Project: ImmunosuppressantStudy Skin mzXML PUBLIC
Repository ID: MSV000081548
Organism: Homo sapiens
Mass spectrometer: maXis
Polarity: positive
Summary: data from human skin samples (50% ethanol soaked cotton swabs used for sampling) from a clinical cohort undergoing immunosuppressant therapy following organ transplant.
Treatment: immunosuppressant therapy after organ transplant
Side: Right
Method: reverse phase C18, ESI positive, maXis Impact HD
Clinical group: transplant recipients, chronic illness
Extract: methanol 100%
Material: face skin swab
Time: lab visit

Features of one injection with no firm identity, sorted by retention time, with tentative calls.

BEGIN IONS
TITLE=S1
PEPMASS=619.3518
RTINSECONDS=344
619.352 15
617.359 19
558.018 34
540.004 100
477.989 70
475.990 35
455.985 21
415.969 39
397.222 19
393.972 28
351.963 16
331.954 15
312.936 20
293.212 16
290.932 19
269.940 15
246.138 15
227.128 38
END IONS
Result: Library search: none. No formula scored well.

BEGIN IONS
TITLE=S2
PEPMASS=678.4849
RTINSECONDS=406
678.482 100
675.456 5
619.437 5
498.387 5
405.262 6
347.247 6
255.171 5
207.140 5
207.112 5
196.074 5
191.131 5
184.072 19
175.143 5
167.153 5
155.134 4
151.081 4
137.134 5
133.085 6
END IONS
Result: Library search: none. No formula scored well. Small ions: 137.134 C10H17+.

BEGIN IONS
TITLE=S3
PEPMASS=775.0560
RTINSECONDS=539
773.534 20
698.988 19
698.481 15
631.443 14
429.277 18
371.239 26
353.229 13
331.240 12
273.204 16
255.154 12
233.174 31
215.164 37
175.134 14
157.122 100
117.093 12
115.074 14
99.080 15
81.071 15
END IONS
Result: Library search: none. No formula scored well. Small ions: 81.071 C6H9+.
